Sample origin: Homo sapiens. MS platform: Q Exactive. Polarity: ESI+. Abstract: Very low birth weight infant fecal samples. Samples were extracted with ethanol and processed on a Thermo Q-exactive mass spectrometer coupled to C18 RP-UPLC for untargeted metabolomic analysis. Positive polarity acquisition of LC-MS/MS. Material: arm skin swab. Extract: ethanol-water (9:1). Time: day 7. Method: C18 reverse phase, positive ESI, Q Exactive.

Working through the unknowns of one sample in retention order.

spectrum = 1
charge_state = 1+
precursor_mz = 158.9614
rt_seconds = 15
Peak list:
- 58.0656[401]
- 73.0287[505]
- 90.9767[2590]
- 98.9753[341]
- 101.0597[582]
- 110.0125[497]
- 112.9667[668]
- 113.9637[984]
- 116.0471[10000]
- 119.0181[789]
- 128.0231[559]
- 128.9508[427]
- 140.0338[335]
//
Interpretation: Reads as inorganic or metal-containing ion. A better scan would help confirm this. Estimated probability 0.78.

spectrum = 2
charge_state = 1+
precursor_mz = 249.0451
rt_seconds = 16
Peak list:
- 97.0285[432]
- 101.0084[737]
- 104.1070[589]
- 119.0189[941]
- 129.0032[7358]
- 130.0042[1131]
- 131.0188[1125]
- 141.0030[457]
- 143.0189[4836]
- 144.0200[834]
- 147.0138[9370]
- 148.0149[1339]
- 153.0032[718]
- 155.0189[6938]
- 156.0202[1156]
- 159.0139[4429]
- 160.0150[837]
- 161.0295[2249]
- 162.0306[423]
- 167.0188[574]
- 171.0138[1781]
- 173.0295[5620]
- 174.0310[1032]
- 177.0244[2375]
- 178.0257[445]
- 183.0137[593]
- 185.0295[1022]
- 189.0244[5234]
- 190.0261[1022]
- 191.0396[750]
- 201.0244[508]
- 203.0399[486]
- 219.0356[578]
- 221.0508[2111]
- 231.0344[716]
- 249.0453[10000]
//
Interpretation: Precursor loses CO to 221.0508, C2H4O2 to 189.0244, CH2O2 + H2O to 185.0295.

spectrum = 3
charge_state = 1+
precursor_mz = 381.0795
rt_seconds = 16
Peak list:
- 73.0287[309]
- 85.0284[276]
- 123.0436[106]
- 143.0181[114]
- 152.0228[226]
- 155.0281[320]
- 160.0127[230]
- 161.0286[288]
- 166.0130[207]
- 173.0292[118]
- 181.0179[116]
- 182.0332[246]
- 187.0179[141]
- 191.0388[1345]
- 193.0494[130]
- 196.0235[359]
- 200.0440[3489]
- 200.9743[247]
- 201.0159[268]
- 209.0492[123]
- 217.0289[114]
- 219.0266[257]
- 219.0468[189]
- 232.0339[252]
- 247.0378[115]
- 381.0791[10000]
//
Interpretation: Ion formula probably C15H18NaO10+. A better scan would help confirm this. Estimated probability 0.77.
Fragment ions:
  73.0287 C3H5O2+
  85.0284 C4H5O2+
  200.0440 C10H9NaO3+•
  201.0159 C9H6NaO4+
  219.0266 C9H8NaO5+
  219.0468 C6H12NaO7+
  381.0791 C15H18NaO10+ (precursor)

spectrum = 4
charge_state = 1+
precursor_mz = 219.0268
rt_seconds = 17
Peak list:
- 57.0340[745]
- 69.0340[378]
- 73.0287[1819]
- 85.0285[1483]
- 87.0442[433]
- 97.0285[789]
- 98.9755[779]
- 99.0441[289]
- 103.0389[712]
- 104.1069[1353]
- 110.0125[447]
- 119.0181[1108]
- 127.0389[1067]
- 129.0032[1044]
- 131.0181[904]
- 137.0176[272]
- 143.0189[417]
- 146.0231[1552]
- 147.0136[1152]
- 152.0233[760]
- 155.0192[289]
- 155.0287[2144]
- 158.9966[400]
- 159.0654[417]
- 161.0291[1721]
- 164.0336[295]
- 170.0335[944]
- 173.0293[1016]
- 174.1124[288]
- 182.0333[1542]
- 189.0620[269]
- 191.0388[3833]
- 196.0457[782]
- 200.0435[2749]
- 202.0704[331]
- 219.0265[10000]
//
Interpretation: Ion formula probably C6H12KO6+. A better scan would help confirm this.

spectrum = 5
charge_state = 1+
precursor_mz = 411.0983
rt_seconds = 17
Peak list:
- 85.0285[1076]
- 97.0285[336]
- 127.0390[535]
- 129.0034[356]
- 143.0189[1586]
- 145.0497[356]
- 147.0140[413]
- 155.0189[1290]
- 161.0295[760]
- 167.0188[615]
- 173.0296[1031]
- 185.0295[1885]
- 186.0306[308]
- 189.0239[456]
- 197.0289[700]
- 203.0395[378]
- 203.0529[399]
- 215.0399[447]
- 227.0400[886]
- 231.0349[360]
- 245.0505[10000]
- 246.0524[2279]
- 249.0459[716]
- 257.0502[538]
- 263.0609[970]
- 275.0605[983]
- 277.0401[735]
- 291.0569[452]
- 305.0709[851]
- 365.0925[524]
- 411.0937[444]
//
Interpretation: Ranked ion formulas (unconfirmed): C12H19N4O12+ (score 0.12, explains 96%); C19H20N2NaO5S+ (score 0.09, explains 100%). By mass alone: 85.0285 C4H5O2+.

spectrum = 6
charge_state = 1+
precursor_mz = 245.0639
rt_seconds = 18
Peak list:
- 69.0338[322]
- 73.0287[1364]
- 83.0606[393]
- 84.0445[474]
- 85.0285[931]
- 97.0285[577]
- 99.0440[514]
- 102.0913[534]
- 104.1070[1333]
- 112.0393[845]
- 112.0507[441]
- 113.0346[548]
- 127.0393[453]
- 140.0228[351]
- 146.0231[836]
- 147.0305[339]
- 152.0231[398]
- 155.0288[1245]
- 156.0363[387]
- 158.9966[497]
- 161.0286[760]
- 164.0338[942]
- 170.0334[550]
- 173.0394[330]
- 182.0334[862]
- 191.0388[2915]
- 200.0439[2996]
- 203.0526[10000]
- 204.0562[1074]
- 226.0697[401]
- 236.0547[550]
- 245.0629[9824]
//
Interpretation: Ion C8H14NaO7+, likely [M+Na]+ of C8H14O7; structure open. A better scan would help confirm this. Estimated probability 0.74.
Fragment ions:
  73.0287 C3H5O2+
  85.0285 C4H5O2+
  97.0285 C5H5O2+
  99.0440 C5H7O2+
  127.0393 C6H7O3+
  203.0526 C6H12NaO6+ (C2H2O lost)
  245.0629 C8H14NaO7+ (precursor)

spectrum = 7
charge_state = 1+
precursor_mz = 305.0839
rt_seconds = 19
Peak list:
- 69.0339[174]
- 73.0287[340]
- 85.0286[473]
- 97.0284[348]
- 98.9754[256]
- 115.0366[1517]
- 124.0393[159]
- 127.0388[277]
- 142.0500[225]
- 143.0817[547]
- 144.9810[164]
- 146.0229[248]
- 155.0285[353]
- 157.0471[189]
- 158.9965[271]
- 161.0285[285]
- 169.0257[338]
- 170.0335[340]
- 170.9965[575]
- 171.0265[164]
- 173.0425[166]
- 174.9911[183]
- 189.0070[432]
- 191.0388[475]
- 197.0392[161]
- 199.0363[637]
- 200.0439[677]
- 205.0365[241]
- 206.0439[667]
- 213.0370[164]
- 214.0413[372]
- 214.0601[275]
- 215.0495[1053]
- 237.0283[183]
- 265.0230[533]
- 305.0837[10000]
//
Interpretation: Ion formula probably C10H18NaO9+. A better scan would help confirm this.

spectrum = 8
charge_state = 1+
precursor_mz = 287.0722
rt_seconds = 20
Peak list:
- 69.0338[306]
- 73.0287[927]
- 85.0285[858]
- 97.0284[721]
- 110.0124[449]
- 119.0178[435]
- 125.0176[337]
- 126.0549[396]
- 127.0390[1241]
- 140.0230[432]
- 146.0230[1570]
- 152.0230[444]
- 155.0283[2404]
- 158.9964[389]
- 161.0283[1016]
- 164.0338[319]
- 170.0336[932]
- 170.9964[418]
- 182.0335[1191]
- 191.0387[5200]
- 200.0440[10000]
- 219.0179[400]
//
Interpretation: By mass alone: 85.0285 C4H5O2+, 73.0287 C3H5O2+.

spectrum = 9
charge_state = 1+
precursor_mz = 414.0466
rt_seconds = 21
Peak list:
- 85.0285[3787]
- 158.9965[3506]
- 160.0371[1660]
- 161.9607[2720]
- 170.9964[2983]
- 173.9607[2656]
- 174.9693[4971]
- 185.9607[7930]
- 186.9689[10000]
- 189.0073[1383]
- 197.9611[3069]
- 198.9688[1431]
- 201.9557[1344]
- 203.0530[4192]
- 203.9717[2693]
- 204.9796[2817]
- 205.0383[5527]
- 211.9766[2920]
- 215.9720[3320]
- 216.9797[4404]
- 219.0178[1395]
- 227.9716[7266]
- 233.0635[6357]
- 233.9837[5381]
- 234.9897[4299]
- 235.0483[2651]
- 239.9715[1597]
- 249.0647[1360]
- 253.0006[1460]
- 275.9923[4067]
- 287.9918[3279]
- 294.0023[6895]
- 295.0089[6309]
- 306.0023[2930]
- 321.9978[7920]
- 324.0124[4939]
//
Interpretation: Ranked ion formulas (unconfirmed): C14H17NNaO10S+ (score 0.11, explains 100%). Precursor loses C6H12O6 to 233.9837. By mass alone: 85.0285 C4H5O2+.

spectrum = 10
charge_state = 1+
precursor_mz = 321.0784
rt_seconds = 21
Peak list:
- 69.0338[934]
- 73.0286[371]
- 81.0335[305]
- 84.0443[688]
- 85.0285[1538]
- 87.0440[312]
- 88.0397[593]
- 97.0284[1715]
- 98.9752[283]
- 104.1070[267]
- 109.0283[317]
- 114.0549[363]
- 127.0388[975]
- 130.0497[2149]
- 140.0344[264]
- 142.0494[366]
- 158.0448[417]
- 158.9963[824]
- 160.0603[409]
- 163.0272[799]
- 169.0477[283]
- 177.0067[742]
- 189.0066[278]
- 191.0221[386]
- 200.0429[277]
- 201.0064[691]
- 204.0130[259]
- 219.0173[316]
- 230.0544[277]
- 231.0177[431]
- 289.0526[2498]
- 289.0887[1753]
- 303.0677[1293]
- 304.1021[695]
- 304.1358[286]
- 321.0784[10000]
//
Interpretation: Ion C10H18NaO10+, likely [M+Na]+ of C10H18O10; structure open.

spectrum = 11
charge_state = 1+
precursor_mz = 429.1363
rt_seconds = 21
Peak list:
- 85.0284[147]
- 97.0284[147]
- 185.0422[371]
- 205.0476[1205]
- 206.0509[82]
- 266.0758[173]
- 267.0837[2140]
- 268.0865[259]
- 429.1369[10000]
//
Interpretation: Tentatively COc1cc(C(O)C(O)CO)cc(OC)c1OC1OC(CO)C(O)C(O)C1O or a related isomer (C17H26O11, [M+Na]+). Likely class: Organooxygen compounds. Estimated probability 0.69.
Chance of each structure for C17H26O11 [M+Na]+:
  COc1cc(C(O)C(O)CO)cc(OC)c1OC1OC(CO)C(O)C(O)C1O: 69%
  not listed: 31%
Fragment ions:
  85.0284 C4H5O2+
  97.0284 C5H5O2+
  185.0422 C6H10NaO5+
  205.0476 C9H10NaO4+
  267.0837 C11H16NaO6+
  429.1369 C17H26NaO11+ (precursor)

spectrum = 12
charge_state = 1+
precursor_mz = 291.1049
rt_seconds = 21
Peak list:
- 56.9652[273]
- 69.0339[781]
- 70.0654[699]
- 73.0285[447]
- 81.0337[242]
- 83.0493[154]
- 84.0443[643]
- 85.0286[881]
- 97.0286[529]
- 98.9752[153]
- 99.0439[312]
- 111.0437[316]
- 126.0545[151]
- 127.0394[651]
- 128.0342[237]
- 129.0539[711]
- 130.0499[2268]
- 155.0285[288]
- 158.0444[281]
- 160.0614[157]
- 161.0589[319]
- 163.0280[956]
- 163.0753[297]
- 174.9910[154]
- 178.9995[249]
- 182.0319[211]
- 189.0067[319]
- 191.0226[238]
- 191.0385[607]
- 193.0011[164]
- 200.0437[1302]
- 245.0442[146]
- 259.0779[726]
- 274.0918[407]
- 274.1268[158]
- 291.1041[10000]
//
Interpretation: Precursor loses CH4O to 259.0779. By mass alone: 130.0499 C5H8NO3+, 128.0342 C5H6NO3+, 127.0394 C6H7O3+, 97.0286 C5H5O2+, 85.0286 C4H5O2+, 84.0443 C4H6NO+, 81.0337 C5H5O+, 73.0285 C3H5O2+, 70.0654 C4H8N+, 69.0339 C4H5O+. Often a marker: 84.0443 (glutamate or glutamine fragment), 70.0654 (proline immonium); isomers are possible.

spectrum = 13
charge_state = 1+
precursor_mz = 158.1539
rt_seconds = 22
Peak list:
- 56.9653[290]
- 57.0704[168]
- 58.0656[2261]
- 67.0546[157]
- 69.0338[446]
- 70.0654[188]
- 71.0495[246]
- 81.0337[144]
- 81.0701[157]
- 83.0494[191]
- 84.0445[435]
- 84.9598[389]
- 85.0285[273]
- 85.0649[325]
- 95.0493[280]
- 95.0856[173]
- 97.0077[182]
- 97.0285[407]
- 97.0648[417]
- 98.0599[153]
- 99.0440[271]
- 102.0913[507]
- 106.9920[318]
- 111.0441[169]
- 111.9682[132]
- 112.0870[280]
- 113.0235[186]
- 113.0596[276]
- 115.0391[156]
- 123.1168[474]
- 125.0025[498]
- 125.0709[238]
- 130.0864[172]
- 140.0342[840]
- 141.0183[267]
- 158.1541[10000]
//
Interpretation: [M+H]+ of C9H19NO; best candidate, uncertain: 2,2,6,6-Tetramethyl-4-piperidinol, CC1(C)CC(O)CC(C)(C)N1.

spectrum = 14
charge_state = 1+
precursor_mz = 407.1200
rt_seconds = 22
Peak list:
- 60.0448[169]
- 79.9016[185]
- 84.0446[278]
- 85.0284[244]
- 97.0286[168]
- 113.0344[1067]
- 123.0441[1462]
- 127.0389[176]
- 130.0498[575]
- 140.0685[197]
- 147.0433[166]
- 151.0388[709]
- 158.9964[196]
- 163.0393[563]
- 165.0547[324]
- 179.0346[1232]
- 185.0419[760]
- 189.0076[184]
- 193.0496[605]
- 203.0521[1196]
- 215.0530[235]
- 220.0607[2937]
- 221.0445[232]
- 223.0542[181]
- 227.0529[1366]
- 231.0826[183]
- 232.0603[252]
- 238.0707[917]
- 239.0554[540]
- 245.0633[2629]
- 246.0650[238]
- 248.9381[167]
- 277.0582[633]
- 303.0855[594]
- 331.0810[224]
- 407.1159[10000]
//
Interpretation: Ranked ion formulas (unconfirmed): C17H19N4O8+ (score 0.32, explains 95%). By mass alone: 130.0498 C5H8NO3+, 113.0344 C4H5N2O2+, 97.0286 C5H5O2+, 85.0284 C4H5O2+, 84.0446 C4H6NO+, 60.0448 C2H6NO+.

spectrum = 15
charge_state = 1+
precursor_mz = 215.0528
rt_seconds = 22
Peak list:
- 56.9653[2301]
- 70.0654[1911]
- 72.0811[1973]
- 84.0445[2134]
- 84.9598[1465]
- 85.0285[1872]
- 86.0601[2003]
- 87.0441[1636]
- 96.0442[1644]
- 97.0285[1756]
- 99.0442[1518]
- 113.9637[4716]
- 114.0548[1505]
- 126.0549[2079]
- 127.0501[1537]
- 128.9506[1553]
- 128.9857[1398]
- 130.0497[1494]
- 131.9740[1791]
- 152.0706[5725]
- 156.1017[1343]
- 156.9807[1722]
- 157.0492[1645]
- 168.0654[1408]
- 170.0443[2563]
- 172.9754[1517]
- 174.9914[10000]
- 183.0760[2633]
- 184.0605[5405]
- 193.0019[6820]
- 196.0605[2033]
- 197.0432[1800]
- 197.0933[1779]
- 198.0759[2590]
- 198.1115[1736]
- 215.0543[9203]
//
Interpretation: Precursor loses H2O to 197.0432. By mass alone: 87.0441 C4H7O2+, 85.0285 C4H5O2+, 84.0445 C4H6NO+. Often a marker: 84.0445 (glutamate or glutamine fragment); isomers are possible.

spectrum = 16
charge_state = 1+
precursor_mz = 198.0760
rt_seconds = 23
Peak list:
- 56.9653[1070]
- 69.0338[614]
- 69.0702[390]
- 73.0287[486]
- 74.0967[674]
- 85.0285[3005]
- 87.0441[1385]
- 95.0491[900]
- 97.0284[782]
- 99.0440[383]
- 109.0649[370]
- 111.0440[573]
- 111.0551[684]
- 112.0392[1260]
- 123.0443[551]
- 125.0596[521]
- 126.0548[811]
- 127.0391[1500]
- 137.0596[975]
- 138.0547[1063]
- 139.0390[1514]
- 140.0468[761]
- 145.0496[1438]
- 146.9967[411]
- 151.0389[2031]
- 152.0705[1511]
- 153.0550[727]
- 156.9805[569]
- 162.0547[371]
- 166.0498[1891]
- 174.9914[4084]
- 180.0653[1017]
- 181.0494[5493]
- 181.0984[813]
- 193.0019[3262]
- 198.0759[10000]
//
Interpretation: Reads as calcium adduct ion (CaC3H16N3O4+). Estimated probability 0.56.
